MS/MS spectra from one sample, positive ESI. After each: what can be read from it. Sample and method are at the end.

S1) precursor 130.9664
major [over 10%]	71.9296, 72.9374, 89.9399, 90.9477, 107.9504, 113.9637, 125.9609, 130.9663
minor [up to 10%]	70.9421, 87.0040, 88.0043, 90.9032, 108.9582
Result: Likely inorganic or metal-containing ion. tR 0.0 min.

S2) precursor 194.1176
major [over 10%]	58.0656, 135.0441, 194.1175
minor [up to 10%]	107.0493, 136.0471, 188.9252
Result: Tentatively (4-carboxyphenyl)methyl-trimethylazanium, C[N+](C)(C)Cc1ccc(C(=O)O)cc1 (C11H16NO2, [M]+). tR 0.0 min.
Peaks:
  58.0656: C3H8N+
  107.0493: C7H7O+ loss of C4H9NO
  135.0441: C8H7O2+ loss of C3H9N
  194.1175: C11H16NO2+ (precursor)
Structure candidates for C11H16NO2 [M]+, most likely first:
  0.58 (4-carboxyphenyl)methyl-trimethylazanium, C[N+](C)(C)Cc1ccc(C(=O)O)cc1
  0.06 (3-carboxyphenyl)methyl-trimethylazanium, C[N+](C)(C)Cc1cccc(C(=O)O)c1
  0.36 none of these

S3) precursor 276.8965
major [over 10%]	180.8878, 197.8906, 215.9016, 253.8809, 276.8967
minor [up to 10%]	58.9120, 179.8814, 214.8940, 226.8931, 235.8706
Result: Likely inorganic or metal-containing ion. tR 0.0 min.

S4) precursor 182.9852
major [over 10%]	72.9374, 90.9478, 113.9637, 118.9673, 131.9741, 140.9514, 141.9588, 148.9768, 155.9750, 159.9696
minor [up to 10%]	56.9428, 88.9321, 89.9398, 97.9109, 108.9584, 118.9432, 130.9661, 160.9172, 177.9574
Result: Likely inorganic or metal-containing ion. tR 0.1 min.

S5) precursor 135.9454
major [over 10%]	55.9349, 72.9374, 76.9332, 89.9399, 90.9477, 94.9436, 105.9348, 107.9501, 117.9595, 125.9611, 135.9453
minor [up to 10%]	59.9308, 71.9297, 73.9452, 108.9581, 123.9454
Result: Likely inorganic or metal-containing ion. tR 0.1 min.

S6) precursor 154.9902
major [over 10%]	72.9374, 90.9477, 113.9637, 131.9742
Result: Likely inorganic or metal-containing ion. tR 0.1 min.

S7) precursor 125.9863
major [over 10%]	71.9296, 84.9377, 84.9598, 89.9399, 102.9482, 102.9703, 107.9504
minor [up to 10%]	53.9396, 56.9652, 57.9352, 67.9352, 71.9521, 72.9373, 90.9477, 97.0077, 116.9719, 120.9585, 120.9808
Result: Likely inorganic or metal-containing ion. tR 0.1 min.

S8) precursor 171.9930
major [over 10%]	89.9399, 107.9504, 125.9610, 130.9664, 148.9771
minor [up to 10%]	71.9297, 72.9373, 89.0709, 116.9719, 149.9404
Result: Likely inorganic or metal-containing ion. tR 0.1 min.

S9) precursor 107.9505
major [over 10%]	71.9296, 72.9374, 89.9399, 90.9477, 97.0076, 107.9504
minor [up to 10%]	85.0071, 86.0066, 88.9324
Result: Likely inorganic or metal-containing ion. tR 0.1 min.

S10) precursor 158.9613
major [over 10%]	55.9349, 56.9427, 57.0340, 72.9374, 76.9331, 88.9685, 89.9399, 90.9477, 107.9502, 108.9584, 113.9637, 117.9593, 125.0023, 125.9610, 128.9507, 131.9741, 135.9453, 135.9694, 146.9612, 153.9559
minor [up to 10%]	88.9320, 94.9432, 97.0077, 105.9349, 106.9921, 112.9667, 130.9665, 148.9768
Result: Likely inorganic or metal-containing ion. tR 0.2 min.

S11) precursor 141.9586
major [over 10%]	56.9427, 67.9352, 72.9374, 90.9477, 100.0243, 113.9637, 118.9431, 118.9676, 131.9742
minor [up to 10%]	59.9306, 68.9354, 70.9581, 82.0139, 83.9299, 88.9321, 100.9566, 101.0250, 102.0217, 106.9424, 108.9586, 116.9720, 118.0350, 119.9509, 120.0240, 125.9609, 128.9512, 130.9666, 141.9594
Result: Likely inorganic or metal-containing ion. tR 0.2 min.

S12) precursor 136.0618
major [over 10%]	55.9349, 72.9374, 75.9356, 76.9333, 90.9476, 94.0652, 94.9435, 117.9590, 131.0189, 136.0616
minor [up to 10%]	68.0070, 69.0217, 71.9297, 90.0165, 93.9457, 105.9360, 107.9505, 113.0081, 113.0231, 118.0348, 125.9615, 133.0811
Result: Composition C5H6N5+; not identified further. A better scan would help confirm this. Much of the strong signal is not assigned to this ion. tR 0.2 min.

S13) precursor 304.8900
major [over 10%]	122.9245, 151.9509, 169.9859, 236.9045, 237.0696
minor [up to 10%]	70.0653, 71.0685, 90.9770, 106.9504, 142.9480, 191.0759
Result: Likely inorganic or metal-containing ion. tR 0.2 min.

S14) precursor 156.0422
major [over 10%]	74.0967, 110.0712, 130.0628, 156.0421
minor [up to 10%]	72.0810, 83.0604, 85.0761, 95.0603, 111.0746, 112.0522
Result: Likely inorganic or metal-containing ion. A better scan would help confirm this. tR 0.2 min.

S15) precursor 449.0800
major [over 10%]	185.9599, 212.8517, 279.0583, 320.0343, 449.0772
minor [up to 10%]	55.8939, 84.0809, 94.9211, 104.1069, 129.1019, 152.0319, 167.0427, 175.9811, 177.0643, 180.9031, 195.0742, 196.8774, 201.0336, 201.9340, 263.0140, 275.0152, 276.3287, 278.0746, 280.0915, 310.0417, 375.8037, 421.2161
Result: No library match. Formula: undetermined. Fragments with one fitting formula: 104.1069 C5H14NO+, 84.0809 C5H10N+. tR 0.3 min.

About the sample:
Organism or sample type: Mus musculus
Instrument: Q Exactive
Sample metadata: material: ovary; method: C18 reverse phase, positive ESI, Q Exactive; extract: methanol-water (1:1); sex: female
Data set: ABX 3D Mouse Plates 17-21
MassIVE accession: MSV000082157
